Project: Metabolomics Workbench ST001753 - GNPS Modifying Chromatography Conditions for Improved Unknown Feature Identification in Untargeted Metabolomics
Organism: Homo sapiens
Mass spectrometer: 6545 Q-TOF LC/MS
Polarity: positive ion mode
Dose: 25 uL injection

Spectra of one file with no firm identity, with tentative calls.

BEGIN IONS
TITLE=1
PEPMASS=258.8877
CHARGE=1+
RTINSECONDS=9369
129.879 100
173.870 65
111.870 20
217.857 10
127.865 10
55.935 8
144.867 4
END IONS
Reads as inorganic or metal-containing ion.

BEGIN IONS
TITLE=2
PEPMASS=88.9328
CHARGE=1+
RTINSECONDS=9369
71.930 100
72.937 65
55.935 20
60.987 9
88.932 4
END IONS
Reads as inorganic or metal-containing ion.

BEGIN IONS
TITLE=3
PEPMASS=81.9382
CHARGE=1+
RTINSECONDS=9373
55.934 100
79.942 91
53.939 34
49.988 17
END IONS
Reads as inorganic or metal-containing ion. This scan alone may not settle the call.

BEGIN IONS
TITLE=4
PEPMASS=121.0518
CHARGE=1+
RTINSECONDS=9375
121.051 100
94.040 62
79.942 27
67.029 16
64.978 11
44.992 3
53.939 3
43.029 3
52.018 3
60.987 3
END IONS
Mass differences fit HCN to 94.040. Fragments with one fitting formula: 67.029 C3H3N2+.

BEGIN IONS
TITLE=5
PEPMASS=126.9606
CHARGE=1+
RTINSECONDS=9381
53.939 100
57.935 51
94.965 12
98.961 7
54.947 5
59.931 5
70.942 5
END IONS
Reads as inorganic or metal-containing ion.

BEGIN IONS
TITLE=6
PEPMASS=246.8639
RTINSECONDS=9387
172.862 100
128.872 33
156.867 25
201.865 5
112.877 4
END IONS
Reads as inorganic or metal-containing ion.

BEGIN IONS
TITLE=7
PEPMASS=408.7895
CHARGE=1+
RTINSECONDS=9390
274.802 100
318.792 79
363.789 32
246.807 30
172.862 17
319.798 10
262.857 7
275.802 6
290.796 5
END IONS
Reads as inorganic or metal-containing ion.

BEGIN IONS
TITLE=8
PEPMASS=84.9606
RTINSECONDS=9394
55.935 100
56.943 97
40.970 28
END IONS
Reads as inorganic or metal-containing ion.

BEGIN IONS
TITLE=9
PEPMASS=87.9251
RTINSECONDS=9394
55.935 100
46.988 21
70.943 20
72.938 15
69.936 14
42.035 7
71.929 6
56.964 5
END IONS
Reads as inorganic or metal-containing ion.

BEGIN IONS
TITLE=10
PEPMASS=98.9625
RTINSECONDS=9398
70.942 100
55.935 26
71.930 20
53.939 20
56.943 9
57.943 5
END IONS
Reads as inorganic or metal-containing ion.

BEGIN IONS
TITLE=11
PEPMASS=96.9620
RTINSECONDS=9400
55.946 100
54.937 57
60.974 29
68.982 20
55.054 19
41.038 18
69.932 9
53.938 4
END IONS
Reads as inorganic or metal-containing ion.

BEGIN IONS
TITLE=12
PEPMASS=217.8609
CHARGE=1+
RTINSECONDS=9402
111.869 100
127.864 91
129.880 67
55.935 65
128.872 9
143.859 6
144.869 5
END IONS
Reads as inorganic or metal-containing ion.

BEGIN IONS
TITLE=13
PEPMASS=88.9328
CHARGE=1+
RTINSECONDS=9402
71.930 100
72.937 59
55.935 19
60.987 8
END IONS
Reads as inorganic or metal-containing ion.

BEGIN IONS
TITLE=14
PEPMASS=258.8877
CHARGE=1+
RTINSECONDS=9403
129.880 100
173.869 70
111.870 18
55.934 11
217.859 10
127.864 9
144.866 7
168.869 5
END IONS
Reads as inorganic or metal-containing ion.

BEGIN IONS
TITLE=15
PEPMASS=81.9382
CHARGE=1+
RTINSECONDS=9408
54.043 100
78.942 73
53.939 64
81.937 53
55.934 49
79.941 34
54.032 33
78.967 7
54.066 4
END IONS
Reads as inorganic or metal-containing ion. This scan alone may not settle the call.
